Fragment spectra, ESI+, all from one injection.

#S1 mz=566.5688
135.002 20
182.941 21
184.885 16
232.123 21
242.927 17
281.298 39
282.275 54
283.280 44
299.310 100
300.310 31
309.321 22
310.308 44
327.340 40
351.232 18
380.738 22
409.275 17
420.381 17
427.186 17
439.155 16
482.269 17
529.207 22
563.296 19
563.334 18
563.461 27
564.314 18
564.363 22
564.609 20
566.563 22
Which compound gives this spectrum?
Tentative composition C36H73N2O2+. What was isolated is the M+1 isotope of that ion. Eluted at 10.4 min.

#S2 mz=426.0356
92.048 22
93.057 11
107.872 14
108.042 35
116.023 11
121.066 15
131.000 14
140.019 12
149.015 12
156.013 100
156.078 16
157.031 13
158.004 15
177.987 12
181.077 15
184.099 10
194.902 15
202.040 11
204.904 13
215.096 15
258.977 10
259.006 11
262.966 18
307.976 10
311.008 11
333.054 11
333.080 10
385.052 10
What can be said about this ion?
Ranked ion formulas (unconfirmed): C12H17N3O10PS+ 0.12. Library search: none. Eluted at 4.5 min.

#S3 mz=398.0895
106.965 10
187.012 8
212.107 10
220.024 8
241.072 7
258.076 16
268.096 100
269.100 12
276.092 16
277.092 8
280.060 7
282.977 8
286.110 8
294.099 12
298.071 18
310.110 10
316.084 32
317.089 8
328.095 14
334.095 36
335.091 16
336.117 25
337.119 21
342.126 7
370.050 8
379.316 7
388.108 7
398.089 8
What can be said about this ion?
Formula: undetermined. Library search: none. Eluted at 6.0 min.

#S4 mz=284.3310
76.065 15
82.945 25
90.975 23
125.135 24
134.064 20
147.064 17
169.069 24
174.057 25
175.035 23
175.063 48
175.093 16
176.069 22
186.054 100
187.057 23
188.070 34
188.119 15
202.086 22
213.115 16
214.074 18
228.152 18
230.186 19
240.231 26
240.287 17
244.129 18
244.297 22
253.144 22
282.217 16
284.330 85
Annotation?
Tentative composition C19H42N+. Much of the strong signal is not assigned to this ion. Eluted at 11.4 min.

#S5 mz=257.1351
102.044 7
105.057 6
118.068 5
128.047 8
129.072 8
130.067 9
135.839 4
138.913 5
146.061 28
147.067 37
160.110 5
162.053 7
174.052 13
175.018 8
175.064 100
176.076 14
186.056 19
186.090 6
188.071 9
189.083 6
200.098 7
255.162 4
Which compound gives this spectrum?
Likely calcium adduct ion: CaC11H25N2S+. Eluted at 13.0 min.

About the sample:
Study organism: Homo sapiens
MS platform: maXis
Preparation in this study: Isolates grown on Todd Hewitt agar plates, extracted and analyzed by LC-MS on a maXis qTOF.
Dataset: CF Strains Todd Hewitt Agar
Repository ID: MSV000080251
